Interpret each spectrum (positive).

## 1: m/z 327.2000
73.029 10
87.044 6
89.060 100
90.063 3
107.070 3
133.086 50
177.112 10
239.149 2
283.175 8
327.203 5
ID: [M+H]+ of C14H30O8, probably heptaethylene glycol, OCCOCCOCCOCCOCCOCCOCCO. Likely class: Organooxygen compounds. (p = 0.74). RT 2.6 min.
Peaks: 327.203 precursor | 283.175 C12H27O7+ loss of C2H4O | 177.112 C8H17O4+ loss of C6H14O4 | 89.060 C4H9O2+ | 87.044 C4H7O2+ | 73.029 C3H5O2+
Structure candidates for C14H30O8 [M+H]+, most likely first: heptaethylene glycol, OCCOCCOCCOCCOCCOCCOCCO (74%) | other (26%)

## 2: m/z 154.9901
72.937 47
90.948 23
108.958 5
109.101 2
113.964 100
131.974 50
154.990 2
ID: Likely inorganic or metal-containing ion. (p = 0.80). RT 2.2 min.

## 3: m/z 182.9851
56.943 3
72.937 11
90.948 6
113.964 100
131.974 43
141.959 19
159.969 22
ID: Likely inorganic or metal-containing ion. (p = 0.80). RT 1.9 min.

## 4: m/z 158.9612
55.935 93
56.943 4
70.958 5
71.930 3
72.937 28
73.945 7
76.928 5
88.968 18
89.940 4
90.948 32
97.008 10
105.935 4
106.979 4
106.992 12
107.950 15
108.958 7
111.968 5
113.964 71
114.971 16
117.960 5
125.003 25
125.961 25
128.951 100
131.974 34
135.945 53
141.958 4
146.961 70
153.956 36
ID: Likely inorganic or metal-containing ion. (p = 0.80). RT 1.9 min.

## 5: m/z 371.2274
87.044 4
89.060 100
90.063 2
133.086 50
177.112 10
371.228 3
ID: [M+H]+ of C16H34O9, probably Octaethylene glycol, OCCOCCOCCOCCOCCOCCOCCOCCO. Likely class: Organooxygen compounds. (p = 0.73). RT 1.8 min.
Peaks: 371.228 precursor | 177.112 C8H17O4+ loss of C8H18O5 | 89.060 C4H9O2+
Structure candidates for C16H34O9 [M+H]+, most likely first: Octaethylene glycol, OCCOCCOCCOCCOCCOCCOCCOCCO (73%) | other (27%)

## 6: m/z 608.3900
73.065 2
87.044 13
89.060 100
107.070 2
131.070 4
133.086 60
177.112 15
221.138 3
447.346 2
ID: Tentative composition C32H54N3O8+. This ion alone may not settle the call. (p = 0.70). RT 2.3 min.
Peaks: 131.070 C6H11O3+ | 87.044 C4H7O2+

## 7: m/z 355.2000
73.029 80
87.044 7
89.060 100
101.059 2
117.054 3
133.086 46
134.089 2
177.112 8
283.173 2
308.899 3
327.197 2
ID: Low-mass fragments fit 89.060 C4H9O2+, 87.044 C4H7O2+, 73.029 C3H5O2+. Commonly read as 89.060 (polyethylene glycol unit), though other structures fit. RT 1.8 min.

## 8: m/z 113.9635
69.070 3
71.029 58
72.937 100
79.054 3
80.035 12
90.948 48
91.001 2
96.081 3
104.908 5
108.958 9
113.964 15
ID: Reads as iron adduct ion (FeC2H4NO+). (p = 0.97). RT 1.8 min.

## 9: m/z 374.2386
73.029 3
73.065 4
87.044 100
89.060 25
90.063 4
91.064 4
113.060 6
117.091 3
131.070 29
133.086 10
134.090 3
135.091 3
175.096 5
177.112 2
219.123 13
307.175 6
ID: Low-mass fragments fit 89.060 C4H9O2+, 87.044 C4H7O2+. Commonly read as 89.060 (polyethylene glycol unit), though other structures fit. RT 1.8 min.

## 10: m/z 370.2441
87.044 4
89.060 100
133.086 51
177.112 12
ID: Ion C16H36NO8+, likely [M+NH4]+ of C16H32O8; structure open. (p = 0.89). RT 1.8 min.
Peaks: 177.112 C8H17O4+ loss of C8H19NO4 | 89.060 C4H9O2+
Structure candidates, most likely first: 1,4,7,10,13,16,19,22-octaoxacyclotetracosane, C1COCCOCCOCCOCCOCCOCCOCCO1 as [M+NH4]+ (35%) | NCCOCCOCCOCCOCCOCCOCCOCCO as [M+H]+ (4%) | other (61%)

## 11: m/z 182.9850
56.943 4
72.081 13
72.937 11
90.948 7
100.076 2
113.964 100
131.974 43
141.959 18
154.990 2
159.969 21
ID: Likely inorganic or metal-containing ion. (p = 0.80). RT 2.6 min.

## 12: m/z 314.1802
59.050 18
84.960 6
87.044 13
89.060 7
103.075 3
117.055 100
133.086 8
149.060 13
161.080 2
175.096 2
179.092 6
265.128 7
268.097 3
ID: Tentative composition C12H28NO8+. This ion alone may not settle the call. (p = 0.68). RT 1.8 min.
Peaks: 265.128 C11H21O7+ loss of CH7NO | 179.092 C7H15O5+ loss of C5H13NO3 | 149.060 C9H9O2+ loss of C3H19NO6 | 117.055 C5H9O3+ loss of C7H19NO5 | 89.060 C4H9O2+ | 87.044 C4H7O2+ | 59.050 C3H7O+

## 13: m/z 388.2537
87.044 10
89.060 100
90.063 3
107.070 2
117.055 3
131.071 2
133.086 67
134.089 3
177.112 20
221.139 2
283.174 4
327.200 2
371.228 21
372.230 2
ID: [M+NH4]+ of C16H34O9, probably Octaethylene glycol, OCCOCCOCCOCCOCCOCCOCCOCCO. Likely class: Organooxygen compounds. (p = 0.90). RT 1.9 min.
Peaks: 371.228 C16H35O9+ loss of NH3 | 177.112 C8H17O4+ | 89.060 C4H9O2+ | 87.044 C4H7O2+
Structure candidates for C16H34O9 [M+NH4]+, most likely first: Octaethylene glycol, OCCOCCOCCOCCOCCOCCOCCOCCO (90%) | other (10%)

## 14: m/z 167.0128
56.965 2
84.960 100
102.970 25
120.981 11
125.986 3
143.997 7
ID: Likely inorganic or metal-containing ion. (p = 0.80). RT 2.7 min.

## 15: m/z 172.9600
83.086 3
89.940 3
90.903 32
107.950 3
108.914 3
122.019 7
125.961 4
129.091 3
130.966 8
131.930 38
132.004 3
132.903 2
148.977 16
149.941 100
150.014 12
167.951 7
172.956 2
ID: Likely inorganic or metal-containing ion. (p = 0.80). RT 1.8 min.

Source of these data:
Source given for the study: environmental samples
Mass spectrometer: Q Exactive
Study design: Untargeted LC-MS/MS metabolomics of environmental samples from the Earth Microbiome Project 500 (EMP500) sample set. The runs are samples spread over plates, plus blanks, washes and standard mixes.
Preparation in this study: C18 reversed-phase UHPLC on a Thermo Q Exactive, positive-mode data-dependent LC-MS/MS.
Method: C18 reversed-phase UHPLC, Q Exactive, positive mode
Title: EMP 500 Metabolomics
Accession: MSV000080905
